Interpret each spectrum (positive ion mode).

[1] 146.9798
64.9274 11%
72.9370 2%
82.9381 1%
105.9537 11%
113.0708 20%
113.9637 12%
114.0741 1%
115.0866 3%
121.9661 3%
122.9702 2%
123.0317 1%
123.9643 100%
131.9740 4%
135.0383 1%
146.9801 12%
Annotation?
Reads as inorganic or metal-containing ion. Estimated probability 0.80. It comes off at 7.6 min.

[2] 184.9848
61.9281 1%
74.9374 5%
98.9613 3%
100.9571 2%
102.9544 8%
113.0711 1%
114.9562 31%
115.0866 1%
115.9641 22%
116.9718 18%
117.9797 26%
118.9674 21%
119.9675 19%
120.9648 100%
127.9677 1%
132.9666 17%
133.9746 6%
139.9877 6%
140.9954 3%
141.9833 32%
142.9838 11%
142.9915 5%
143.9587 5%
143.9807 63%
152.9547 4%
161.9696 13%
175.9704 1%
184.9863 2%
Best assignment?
Reads as inorganic or metal-containing ion. Estimated probability 0.80. It comes off at 7.6 min.

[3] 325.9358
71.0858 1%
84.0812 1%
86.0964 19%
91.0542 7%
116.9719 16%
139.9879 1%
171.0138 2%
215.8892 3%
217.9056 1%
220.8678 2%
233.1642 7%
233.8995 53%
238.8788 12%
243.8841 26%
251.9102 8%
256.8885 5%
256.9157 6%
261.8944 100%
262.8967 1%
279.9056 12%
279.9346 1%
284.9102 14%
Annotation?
Reads as inorganic or metal-containing ion. Estimated probability 0.80. It comes off at 7.6 min.

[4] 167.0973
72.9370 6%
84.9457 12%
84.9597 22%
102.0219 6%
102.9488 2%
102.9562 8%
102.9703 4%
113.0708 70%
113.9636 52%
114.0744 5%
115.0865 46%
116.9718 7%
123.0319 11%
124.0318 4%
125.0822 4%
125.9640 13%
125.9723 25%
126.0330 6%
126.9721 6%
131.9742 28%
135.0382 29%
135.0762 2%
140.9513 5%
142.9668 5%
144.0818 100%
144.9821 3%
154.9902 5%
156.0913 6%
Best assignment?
Unknown. It comes off at 7.6 min.

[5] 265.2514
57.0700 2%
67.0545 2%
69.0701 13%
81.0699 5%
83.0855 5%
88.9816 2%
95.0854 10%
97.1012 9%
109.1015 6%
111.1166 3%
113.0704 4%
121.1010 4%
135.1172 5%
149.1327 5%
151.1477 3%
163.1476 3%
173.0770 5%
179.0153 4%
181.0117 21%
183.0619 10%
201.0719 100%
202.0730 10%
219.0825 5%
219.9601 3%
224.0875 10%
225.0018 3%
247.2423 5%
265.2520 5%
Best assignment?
Ion formula C18H33O+; adduct and structure open. A better scan would help confirm this. Much of the strong signal is not assigned to this ion. It comes off at 7.7 min.

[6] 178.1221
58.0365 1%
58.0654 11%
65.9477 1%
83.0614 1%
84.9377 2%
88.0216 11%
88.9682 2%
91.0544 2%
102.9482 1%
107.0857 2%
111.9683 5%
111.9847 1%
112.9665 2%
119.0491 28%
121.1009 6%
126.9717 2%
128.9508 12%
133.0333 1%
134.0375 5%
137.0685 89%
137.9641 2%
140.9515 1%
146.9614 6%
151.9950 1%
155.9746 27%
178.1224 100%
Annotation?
Ion formula probably C11H16NO+. It comes off at 7.7 min.

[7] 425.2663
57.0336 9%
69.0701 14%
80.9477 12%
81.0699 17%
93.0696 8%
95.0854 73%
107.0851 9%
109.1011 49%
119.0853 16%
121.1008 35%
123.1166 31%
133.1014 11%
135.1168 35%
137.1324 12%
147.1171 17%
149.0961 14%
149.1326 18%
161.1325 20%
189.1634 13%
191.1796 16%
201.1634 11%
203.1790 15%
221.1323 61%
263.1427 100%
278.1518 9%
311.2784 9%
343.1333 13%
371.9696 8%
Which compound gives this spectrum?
Ion formula probably C27H37O4+. Estimated probability 0.81. It comes off at 7.7 min.
Peaks: 263.1427 C19H19O+; 221.1323 C17H17+; 203.1790 C15H23+; 201.1634 C15H21+; 191.1796 C14H23+; 189.1634 C14H21+; 161.1325 C12H17+; 149.1326 C11H17+; 149.0961 C10H13O+; 147.1171 C11H15+; 137.1324 C10H17+; 135.1168 C10H15+; 133.1014 C10H13+; 123.1166 C9H15+; 121.1008 C9H13+; 119.0853 C9H11+; 109.1011 C8H13+; 107.0851 C8H11+; 95.0854 C7H11+; 93.0696 C7H9+; 81.0699 C6H9+; 69.0701 C5H9+; 57.0336 C3H5O+

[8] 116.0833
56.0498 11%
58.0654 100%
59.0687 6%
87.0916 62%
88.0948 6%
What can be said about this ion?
Fragments with one fitting formula: 58.0654 C3H8N+, 56.0498 C3H6N+. It comes off at 7.7 min.

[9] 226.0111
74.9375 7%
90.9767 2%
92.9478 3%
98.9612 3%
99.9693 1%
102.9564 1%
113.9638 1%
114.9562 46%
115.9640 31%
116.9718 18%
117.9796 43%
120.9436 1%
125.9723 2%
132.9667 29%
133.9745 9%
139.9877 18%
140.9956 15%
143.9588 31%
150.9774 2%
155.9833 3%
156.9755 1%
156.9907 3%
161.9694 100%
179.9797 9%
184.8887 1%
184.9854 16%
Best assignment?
Reads as inorganic or metal-containing ion. Estimated probability 0.80. It comes off at 7.7 min.

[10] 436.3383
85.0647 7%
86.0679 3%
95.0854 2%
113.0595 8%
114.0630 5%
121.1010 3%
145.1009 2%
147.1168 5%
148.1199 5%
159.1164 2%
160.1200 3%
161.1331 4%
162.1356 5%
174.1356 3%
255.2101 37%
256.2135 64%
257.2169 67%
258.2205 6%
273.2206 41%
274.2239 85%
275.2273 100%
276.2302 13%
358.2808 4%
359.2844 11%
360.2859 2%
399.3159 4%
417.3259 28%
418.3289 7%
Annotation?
Fragments with one fitting formula: 147.1168 C11H15+, 113.0595 C6H9O2+, 85.0647 C5H9O+. It comes off at 7.7 min.

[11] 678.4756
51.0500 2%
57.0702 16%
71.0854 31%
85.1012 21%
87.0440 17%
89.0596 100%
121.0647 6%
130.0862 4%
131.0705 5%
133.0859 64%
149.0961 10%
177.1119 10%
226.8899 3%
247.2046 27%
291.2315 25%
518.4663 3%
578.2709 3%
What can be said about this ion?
[M+NH4]+ of C35H64O11; a weak lead is CC(C)CCCCCCc1ccc(OCCOCCOCCOCCOCCOCCOCCOCCOCCOCCO)cc1 or something close to it. Likely class: Phenol ethers. Estimated probability 0.52. It comes off at 7.8 min.
Peaks: 291.2315 C19H31O2+; 247.2046 C17H27O+; 177.1119 C8H17O4+; 149.0961 C10H13O+; 133.0859 C6H13O3+; 131.0705 C6H11O3+; 121.0647 C8H9O+; 89.0596 C4H9O2+; 87.0440 C4H7O2+; 85.1012 C6H13+; 71.0854 C5H11+; 57.0702 C4H9+
Structure candidates for C35H64O11 [M+NH4]+, most likely first: CCCCCCCCCc1ccc(OCCOCCOCCOCCOCCOCCOCCOCCOCCOCCO)cc1, p=0.29; CCCCCCC(C)(C)c1ccc(OCCOCCOCCOCCOCCOCCOCCOCCOCCOCCO)cc1, p=0.14; CC(C)C(C)CC(C)(C)c1ccc(OCCOCCOCCOCCOCCOCCOCCOCCOCCOCCO)cc1, p=0.06; CC(C)CCCCCCc1ccc(OCCOCCOCCOCCOCCOCCOCCOCCOCCOCCO)cc1, p=0.03; something else, p=0.48

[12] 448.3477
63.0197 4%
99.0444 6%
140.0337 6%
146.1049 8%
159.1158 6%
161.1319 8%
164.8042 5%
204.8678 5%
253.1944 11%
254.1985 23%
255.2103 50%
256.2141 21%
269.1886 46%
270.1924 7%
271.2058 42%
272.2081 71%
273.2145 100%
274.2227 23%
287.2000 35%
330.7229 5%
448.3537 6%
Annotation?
Ion formula probably C28H47O4+. What was isolated is the M+1 isotope of that ion. It comes off at 7.8 min.

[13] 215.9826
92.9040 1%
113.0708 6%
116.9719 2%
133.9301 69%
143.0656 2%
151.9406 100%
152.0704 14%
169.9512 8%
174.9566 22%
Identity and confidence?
Reads as inorganic or metal-containing ion. Estimated probability 0.80. It comes off at 7.8 min.

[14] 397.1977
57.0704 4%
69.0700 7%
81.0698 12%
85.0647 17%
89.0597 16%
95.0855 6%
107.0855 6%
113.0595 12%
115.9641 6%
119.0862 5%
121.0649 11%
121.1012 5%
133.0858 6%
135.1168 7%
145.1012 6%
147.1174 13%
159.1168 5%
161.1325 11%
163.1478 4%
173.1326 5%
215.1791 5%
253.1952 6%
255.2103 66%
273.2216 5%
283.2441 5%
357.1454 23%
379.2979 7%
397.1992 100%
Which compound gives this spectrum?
Ion formula probably C22H30NaO5+. A better scan would help confirm this. Estimated probability 0.69. It comes off at 7.8 min.
Peaks: 397.1992 C22H30NaO5+ (precursor); 273.2216 C19H29O+; 255.2103 C19H27+; 253.1952 C19H25+; 215.1791 C16H23+; 173.1326 C13H17+; 163.1478 C12H19+; 161.1325 C12H17+; 159.1168 C12H15+; 147.1174 C11H15+; 145.1012 C11H13+; 135.1168 C10H15+; 121.1012 C9H13+; 121.0649 C8H9O+; 119.0862 C9H11+; 113.0595 C6H9O2+; 107.0855 C8H11+; 95.0855 C7H11+; 85.0647 C5H9O+; 81.0698 C6H9+; 69.0700 C5H9+; 57.0704 C4H9+

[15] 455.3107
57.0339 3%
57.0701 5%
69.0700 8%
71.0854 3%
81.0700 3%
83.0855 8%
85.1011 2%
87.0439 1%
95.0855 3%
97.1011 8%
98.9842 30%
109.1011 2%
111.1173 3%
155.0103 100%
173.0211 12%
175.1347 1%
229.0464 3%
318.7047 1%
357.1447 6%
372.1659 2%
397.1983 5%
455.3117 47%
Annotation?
Ion formula probably C27H44NaO4+. Another ion of the same compound would help confirm this. Estimated probability 0.76. It comes off at 7.9 min.
Peaks: 455.3117 C27H44NaO4+ (precursor); 173.0211 C8H6NaO3+; 97.1011 C7H13+; 83.0855 C6H11+; 69.0700 C5H9+; 57.0701 C4H9+

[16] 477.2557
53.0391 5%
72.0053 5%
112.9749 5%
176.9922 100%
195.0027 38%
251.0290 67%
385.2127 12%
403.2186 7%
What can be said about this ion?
Tentatively the lipid LPG O-15:1 (C21H43O8P, [M+Na]+). Estimated probability 0.60. It comes off at 7.9 min.
Peaks: 251.0290 C6H13NaO7P+; 195.0027 C3H9NaO6P+; 176.9922 C3H7NaO5P+; 53.0391 C4H5+

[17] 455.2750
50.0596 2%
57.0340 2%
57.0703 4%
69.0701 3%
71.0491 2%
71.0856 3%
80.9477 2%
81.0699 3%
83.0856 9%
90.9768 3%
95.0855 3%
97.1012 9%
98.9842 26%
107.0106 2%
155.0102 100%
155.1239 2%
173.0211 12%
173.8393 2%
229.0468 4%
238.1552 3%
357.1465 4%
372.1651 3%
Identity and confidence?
Tentatively the lipid LPG O-15:1 (C21H43O8P, [M+H]+). Estimated probability 0.50. It comes off at 7.9 min.
Peaks: 229.0468 C6H14O7P+; 173.0211 C3H10O6P+; 155.0102 C3H8O5P+; 98.9842 H4O4P+; 97.1012 C7H13+; 83.0856 C6H11+; 57.0703 C4H9+

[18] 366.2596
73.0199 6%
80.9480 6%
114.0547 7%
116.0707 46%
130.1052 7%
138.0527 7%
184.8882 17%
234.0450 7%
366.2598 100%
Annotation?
[M+Na]+ of C19H37NO4; a weak lead is Ser-C16:0, CCCCCCCCCCCCCCCC(=O)NC(CO)C(=O)O or something close to it. Another ion of the same compound would help confirm this. Estimated probability 0.56. It comes off at 7.9 min.
Peaks: 366.2598 C19H37NNaO4+ (precursor); 138.0527 C5H9NNaO2+; 116.0707 C5H10NO2+; 114.0547 C5H8NO2+

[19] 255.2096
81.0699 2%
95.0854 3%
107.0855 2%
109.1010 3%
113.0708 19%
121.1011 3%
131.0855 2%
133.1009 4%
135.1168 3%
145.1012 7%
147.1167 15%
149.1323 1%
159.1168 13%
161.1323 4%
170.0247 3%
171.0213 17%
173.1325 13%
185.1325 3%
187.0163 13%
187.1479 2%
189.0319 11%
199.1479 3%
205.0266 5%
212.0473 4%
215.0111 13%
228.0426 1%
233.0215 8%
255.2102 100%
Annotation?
Ion formula C19H27+; adduct and structure open. A better scan would help confirm this. It comes off at 8.0 min.

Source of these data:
Sample origin: Ovis aries
Mass spectrometer: Q Exactive
Extract: 50% methanol
Method: LC-MS/MS, Q Exactive, DDA
Material: feces
Data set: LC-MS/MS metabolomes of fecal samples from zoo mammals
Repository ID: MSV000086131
